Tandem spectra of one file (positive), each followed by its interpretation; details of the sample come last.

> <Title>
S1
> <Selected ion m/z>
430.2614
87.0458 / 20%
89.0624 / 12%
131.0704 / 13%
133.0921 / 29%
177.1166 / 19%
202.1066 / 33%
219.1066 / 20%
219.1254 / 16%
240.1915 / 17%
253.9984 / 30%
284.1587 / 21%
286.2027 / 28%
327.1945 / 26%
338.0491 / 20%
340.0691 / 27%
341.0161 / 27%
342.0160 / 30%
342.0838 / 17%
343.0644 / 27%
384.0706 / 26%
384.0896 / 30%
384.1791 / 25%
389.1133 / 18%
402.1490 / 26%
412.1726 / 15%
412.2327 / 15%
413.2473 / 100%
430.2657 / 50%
Low-mass fragments fit 87.0458 C4H7O2+. No formula scored well. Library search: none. It comes off at 13.3 min.

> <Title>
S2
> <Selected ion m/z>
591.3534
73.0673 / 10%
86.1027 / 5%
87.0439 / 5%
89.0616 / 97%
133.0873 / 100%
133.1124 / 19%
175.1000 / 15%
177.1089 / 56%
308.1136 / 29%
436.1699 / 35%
Ion formula probably C26H55O14+. A better scan would help confirm this. Some main peaks are unassigned, so the spectrum may be mixed. It comes off at 13.3 min.

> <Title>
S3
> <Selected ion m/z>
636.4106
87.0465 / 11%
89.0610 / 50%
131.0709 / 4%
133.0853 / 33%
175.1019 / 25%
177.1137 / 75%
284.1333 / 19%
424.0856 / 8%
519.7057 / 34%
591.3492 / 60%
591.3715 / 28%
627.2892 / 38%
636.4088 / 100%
Precursor loses C2H7N to 591.3492. Low-mass fragments fit 89.0610 C4H9O2+. Commonly read as 89.0610 (polyethylene glycol unit), though other structures fit. No formula scored well. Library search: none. It comes off at 13.3 min.

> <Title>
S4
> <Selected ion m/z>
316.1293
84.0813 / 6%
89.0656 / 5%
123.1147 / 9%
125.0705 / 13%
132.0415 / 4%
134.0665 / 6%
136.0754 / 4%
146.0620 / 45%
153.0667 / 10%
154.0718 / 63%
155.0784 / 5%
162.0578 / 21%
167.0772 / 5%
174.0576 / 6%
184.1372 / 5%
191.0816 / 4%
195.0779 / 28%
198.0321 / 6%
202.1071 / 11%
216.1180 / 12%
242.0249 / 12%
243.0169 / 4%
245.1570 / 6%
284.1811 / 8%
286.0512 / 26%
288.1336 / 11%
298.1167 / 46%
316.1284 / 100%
Ion C16H18N3O4+, likely [M+H]+ of C16H17N3O4; structure open. It comes off at 13.3 min.

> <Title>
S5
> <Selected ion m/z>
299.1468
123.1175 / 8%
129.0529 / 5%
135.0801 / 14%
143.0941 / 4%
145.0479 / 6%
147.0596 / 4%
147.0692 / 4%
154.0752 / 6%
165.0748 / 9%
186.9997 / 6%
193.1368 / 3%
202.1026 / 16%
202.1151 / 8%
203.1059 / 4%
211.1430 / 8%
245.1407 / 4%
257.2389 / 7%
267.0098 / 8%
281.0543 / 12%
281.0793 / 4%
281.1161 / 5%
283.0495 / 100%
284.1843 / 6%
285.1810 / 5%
Ion formula probably C15H23O6+. A better scan would help confirm this. Some main peaks are unassigned, so the spectrum may be mixed. It comes off at 13.4 min.

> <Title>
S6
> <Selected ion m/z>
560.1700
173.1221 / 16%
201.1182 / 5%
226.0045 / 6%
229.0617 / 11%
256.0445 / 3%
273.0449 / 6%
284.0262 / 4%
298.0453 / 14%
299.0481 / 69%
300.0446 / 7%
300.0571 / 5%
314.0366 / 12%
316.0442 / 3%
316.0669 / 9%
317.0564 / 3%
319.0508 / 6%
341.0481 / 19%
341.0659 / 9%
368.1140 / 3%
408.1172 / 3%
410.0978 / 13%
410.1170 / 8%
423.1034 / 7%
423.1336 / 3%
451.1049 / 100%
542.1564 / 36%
Precursor loses H2O to 542.1564. Ranked ion formulas (unconfirmed): C26H30N3O9S+ (100% of fragment height). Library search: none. It comes off at 13.4 min.

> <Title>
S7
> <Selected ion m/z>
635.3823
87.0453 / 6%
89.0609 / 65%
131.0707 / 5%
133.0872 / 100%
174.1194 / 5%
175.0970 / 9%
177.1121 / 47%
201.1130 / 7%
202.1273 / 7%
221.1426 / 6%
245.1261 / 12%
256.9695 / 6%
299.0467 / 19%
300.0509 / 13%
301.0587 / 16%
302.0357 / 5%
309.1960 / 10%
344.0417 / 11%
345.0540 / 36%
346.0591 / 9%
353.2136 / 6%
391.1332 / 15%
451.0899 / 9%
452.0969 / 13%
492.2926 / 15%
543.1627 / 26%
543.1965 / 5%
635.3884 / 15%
[M+H]+ of C28H58O15, probably HO-PEG14-OH, OCCOCCOCCOCCOCCOCCOCCOCCOCCOCCOCCOCCOCCOCCO. Likely class: Organooxygen compounds. It comes off at 13.4 min.
Assigned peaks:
- m/z 635.3884 C28H59O15+ precursor
- m/z 301.0587 C12H13O9+
- m/z 201.1130 C10H17O4+
- m/z 177.1121 C8H17O4+ (*CCOCCOCCOCCO)
- m/z 175.0970 C8H15O4+
- m/z 133.0872 C6H13O3+ (*CCOCCOCCO)
- m/z 131.0707 C6H11O3+
- m/z 89.0609 C4H9O2+ (*CCOCCO)
- m/z 87.0453 C4H7O2+
Chance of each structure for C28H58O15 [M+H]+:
- HO-PEG14-OH, OCCOCCOCCOCCOCCOCCOCCOCCOCCOCCOCCOCCOCCOCCO: 83%
- something else: 17%

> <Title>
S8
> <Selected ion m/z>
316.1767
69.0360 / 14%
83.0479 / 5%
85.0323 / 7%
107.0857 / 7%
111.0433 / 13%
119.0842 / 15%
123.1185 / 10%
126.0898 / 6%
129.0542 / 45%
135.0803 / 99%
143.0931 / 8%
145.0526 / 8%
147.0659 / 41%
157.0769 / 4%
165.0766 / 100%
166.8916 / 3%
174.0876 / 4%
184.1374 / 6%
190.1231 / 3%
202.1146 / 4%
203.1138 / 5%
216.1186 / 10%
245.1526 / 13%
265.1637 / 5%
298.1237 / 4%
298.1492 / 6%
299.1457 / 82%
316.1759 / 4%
Ion C15H26NO6+, likely [M+NH4]+ of C15H22O6; structure open. It comes off at 13.6 min.
Assigned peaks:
- m/z 316.1759 C15H26NO6+ precursor
- m/z 165.0766 C6H13O5+
- m/z 147.0659 C6H11O4+
- m/z 135.0803 C9H11O+
- m/z 129.0542 C6H9O3+
- m/z 123.1185 C9H15+
- m/z 119.0842 C9H11+
- m/z 111.0433 C6H7O2+
- m/z 107.0857 C8H11+
- m/z 83.0479 C5H7O+
Chance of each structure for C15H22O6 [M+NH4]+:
- Cc1ccc(C2OC(CO)C(O)C(C(O)CO)O2)cc1C: 18%
- Cc1ccc(C2OCC(O)C(C(O)C(O)CO)O2)c(C)c1: 5%
- something else: 77%

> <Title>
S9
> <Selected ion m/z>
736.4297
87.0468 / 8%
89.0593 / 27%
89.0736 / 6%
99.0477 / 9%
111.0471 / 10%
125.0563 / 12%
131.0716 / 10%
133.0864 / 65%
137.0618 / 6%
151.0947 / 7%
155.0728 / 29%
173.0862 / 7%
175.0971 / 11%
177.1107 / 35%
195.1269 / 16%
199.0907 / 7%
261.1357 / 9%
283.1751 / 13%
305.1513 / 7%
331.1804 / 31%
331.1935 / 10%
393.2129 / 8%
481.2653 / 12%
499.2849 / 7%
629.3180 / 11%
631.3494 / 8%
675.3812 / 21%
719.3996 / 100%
Ion formula probably C32H66NO17+. It comes off at 13.6 min.
Assigned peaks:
- m/z 675.3812 C30H59O16+
- m/z 631.3494 C28H55O15+
- m/z 393.2129 C18H33O9+
- m/z 305.1513 C21H21O2+
- m/z 283.1751 C12H27O7+
- m/z 261.1357 C12H21O6+
- m/z 175.0971 C8H15O4+
- m/z 133.0864 C6H13O3+
- m/z 131.0716 C6H11O3+
- m/z 89.0593 C4H9O2+

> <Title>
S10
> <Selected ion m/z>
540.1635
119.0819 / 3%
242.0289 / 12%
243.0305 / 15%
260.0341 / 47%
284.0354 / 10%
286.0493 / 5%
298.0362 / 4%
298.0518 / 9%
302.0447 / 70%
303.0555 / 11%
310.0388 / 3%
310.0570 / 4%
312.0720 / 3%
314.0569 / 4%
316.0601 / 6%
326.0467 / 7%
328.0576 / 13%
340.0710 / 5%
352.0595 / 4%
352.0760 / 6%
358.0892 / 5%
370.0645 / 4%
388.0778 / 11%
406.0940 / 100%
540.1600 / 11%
Ranked ion formulas (unconfirmed): C29H27NNaO8+ (100% of fragment height). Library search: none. It comes off at 13.6 min.

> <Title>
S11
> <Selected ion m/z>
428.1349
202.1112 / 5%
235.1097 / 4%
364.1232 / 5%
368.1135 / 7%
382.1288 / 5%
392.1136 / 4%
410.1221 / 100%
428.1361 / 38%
Precursor loses H2O to 410.1221. No formula scored well. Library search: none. It comes off at 13.6 min.

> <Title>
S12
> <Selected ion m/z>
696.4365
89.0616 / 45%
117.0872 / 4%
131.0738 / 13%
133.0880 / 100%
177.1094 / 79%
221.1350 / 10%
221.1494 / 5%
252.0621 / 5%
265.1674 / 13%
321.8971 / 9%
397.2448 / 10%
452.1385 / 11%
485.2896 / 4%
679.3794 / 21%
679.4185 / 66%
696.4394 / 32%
Ion formula probably C30H66NO16+. A better scan would help confirm this. It comes off at 13.7 min.
Assigned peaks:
- m/z 696.4394 C30H66NO16+ precursor
- m/z 679.4185 C30H63O16+
- m/z 221.1350 C17H17+

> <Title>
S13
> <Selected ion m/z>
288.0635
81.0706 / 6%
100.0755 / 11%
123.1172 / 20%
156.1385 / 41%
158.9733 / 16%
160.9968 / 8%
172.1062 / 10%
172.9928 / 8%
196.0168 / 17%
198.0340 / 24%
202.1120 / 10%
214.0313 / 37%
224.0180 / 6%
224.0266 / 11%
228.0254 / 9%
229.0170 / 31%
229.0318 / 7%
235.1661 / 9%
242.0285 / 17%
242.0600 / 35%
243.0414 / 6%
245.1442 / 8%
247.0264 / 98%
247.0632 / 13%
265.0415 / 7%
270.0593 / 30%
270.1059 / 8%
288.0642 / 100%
Precursor loses CH2O2 to 242.0600. Low-mass fragments fit 123.1172 C9H15+, 81.0706 C6H9+. No formula scored well. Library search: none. It comes off at 13.7 min.

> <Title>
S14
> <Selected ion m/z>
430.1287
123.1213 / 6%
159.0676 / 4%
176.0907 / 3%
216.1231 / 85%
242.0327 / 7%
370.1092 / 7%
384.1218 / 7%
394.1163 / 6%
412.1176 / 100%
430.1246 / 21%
Precursor loses H2O to 412.1176. Ranked ion formulas (unconfirmed): C18H25NO9P+ (87% of fragment height). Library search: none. It comes off at 13.7 min.

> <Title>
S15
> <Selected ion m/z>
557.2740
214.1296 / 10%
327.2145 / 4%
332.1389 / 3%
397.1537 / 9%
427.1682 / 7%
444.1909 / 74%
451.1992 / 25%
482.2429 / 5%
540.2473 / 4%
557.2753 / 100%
Ion formula probably C24H41N6O7S+. It comes off at 13.7 min.
Assigned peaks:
- m/z 557.2753 C24H41N6O7S+ precursor
- m/z 540.2473 C24H38N5O7S+
- m/z 482.2429 C22H36N5O5S+
- m/z 444.1909 C18H30N5O6S+
- m/z 214.1296 C8H16N5O2+

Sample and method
Acquired on: TripleTOF 5600
This injection: treatment: 5.13 M NaCl; run type: medium control; material: culture medium; method: TripleTOF 5600+ positive, Phenyl-Hexyl nanoLC
Dataset: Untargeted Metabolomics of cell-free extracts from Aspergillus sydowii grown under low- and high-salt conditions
